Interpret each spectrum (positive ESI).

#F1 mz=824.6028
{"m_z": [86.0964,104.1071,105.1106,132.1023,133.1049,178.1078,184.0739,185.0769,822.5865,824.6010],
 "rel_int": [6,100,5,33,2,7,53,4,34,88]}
By mass alone: 132.1023 C6H14NO2+, 104.1071 C5H14NO+, 86.0964 C5H12N+. Often a marker: 104.1071 (choline); isomers are possible. Observed at 1238 s.

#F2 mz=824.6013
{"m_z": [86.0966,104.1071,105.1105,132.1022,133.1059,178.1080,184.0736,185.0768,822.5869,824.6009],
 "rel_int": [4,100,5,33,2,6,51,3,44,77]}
By mass alone: 132.1022 C6H14NO2+, 104.1071 C5H14NO+. Often a marker: 104.1071 (choline); isomers are possible. Observed at 1236 s.

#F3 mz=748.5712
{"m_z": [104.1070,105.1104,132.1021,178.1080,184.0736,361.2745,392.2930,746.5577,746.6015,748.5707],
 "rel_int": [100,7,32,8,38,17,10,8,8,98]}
By mass alone: 132.1021 C6H14NO2+, 104.1070 C5H14NO+. Often a marker: 104.1070 (choline); isomers are possible. Observed at 1235 s.

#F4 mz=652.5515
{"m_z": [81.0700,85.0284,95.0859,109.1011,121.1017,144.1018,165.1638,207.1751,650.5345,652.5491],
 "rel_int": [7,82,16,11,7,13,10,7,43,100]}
Ion C39H74NO6+, likely [M]+ of C39H74NO6; structure open. Observed at 1236 s.
Annotated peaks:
  81.0700 C6H9+
  85.0284 C4H5O2+
  95.0859 C7H11+
  109.1011 C8H13+
  121.1017 C9H13+
  144.1018 C7H14NO2+
  165.1638 C12H21+
  207.1751 C14H23O+
  652.5491 precursor

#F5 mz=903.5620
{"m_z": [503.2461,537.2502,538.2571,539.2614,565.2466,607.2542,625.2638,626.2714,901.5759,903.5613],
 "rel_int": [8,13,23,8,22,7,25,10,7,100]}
[M+H]+ of C55H74N4O7; a weak lead is C=Cc1c(C)c2cc3nc(c4c5nc(cc6[nH]c(cc1[nH]2)c(C)c6CC)C(C)=C5C(=O)OC4(O)C(=O)OC)C(CCC(=O)OCC=C(C)CCCC(C)CCCC(C)CCCC(C)C)C3C or something close to it. Observed at 1235 s.
Annotated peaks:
  537.2502 C32H33N4O4+
  565.2466 C33H33N4O5+
  607.2542 C35H35N4O6+
  625.2638 C35H37N4O7+
  626.2714 C35H38N4O7+•
  903.5613 precursor
Candidates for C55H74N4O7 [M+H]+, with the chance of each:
  54% C=Cc1c(C)c2cc3nc(c4c5nc(cc6[nH]c(cc1[nH]2)c(C)c6CC)C(C)=C5C(=O)OC4(O)C(=O)OC)C(CCC(=O)OCC=C(C)CCCC(C)CCCC(C)CCCC(C)C)C3C
  3% CCC1=C(C)C2=NC1=CC1=C(C)C3=C(O)C(O)(C(=O)OC)C(=C4NC(=CC5=NC(=C2)C(C(C)=O)=C5C)C(C)C4CCC(=O)OCC=C(C)CCCC(C)CCCC(C)CCCC(C)C)C3=N1
  43% none of these

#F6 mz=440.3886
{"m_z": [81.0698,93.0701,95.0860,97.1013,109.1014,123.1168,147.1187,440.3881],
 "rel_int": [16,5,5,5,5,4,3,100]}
Ion formula probably C30H50NO+. This scan alone may not settle the call. Observed at 1240 s.
Annotated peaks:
  81.0698 C6H9+
  93.0701 C7H9+
  95.0860 C7H11+
  97.1013 C7H13+
  109.1014 C8H13+
  123.1168 C9H15+
  440.3881 precursor

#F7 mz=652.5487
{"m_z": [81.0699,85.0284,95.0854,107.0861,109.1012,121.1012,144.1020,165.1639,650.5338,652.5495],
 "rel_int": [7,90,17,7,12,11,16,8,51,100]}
Ion C39H74NO6+, likely [M]+ of C39H74NO6; structure open. Observed at 1236 s.
Annotated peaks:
  81.0699 C6H9+
  85.0284 C4H5O2+
  95.0854 C7H11+
  107.0861 C8H11+
  109.1012 C8H13+
  121.1012 C9H13+
  144.1020 C7H14NO2+
  165.1639 C12H21+
  652.5495 precursor

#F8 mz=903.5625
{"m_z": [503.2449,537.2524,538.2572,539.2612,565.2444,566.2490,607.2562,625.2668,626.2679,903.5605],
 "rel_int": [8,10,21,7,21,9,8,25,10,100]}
[M+H]+ of C55H74N4O7; a weak lead is C=Cc1c(C)c2cc3nc(c4c5nc(cc6[nH]c(cc1[nH]2)c(C)c6CC)C(C)=C5C(=O)OC4(O)C(=O)OC)C(CCC(=O)OCC=C(C)CCCC(C)CCCC(C)CCCC(C)C)C3C or something close to it. Class: Tetrapyrroles and derivatives. Observed at 1237 s.
Annotated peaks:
  537.2524 C32H33N4O4+
  565.2444 C33H33N4O5+
  607.2562 C35H35N4O6+
  625.2668 C35H37N4O7+
  903.5605 precursor
Candidates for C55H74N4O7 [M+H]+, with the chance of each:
  54% C=Cc1c(C)c2cc3nc(c4c5nc(cc6[nH]c(cc1[nH]2)c(C)c6CC)C(C)=C5C(=O)OC4(O)C(=O)OC)C(CCC(=O)OCC=C(C)CCCC(C)CCCC(C)CCCC(C)C)C3C
  3% CCC1=C(C)C2=NC1=CC1=C(C)C3=C(O)C(O)(C(=O)OC)C(=C4NC(=CC5=NC(=C2)C(C(C)=O)=C5C)C(C)C4CCC(=O)OCC=C(C)CCCC(C)CCCC(C)CCCC(C)C)C3=N1
  43% none of these

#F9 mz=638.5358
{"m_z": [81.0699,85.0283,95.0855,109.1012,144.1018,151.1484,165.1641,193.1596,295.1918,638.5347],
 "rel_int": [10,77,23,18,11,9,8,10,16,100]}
Ranked ion formulas (unconfirmed): C38H72NO6+ (100% of fragment height). Assuming C38H72NO6+: fragments: 295.1918 C17H27O4+, 193.1596 C13H21O+, 165.1641 C12H21+, 151.1484 C11H19+, 109.1012 C8H13+, 95.0855 C7H11+, 85.0283 C4H5O2+, 81.0699 C6H9+. Observed at 1237 s.

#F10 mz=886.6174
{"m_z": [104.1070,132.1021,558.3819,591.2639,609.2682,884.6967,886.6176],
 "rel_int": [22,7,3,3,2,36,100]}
By mass alone: 132.1021 C6H14NO2+, 104.1070 C5H14NO+. Often a marker: 104.1070 (choline); isomers are possible. Observed at 1237 s.

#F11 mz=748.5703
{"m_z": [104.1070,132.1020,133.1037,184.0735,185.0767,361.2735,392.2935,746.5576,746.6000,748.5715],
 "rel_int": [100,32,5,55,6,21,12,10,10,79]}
Ranked ion formulas (unconfirmed): C42H79NNaO8+ (85% of fragment height). By mass alone: 132.1020 C6H14NO2+, 104.1070 C5H14NO+. Often a marker: 104.1070 (choline); isomers are possible. Observed at 1234 s.

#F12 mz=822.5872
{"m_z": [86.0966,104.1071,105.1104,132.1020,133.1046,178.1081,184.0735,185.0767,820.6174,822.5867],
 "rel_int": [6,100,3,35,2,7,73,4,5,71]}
By mass alone: 132.1020 C6H14NO2+, 104.1071 C5H14NO+, 86.0966 C5H12N+. Often a marker: 104.1071 (choline); isomers are possible. Observed at 1235 s.

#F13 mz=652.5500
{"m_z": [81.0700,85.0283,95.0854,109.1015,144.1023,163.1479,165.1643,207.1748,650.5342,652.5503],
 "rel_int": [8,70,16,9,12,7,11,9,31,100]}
Ion C39H74NO6+, likely [M]+ of C39H74NO6; structure open. Observed at 1238 s.
Annotated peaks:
  81.0700 C6H9+
  85.0283 C4H5O2+
  95.0854 C7H11+
  109.1015 C8H13+
  144.1023 C7H14NO2+
  163.1479 C12H19+
  165.1643 C12H21+
  207.1748 C14H23O+
  652.5503 precursor

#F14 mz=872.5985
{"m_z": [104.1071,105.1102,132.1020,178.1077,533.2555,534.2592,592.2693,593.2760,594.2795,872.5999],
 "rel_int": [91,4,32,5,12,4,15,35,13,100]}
Ion formula probably C54H82NO8+. Observed at 1235 s.
Annotated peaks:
  104.1071 C5H14NO+
  132.1020 C6H14NO2+
  178.1077 C7H16NO4+
  533.2555 C32H37O7+
  872.5999 precursor

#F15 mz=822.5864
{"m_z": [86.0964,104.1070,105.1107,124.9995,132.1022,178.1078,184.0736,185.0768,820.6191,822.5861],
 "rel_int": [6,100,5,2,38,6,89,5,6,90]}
By mass alone: 132.1022 C6H14NO2+, 104.1070 C5H14NO+, 86.0964 C5H12N+. Often a marker: 104.1070 (choline); isomers are possible. Observed at 1234 s.

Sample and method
Source: Orbicella faveolata
Mass spectrometer: impact II
Preparation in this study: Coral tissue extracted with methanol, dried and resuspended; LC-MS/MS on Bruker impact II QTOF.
This injection: time: Winter; material: coral tissue extract
Project: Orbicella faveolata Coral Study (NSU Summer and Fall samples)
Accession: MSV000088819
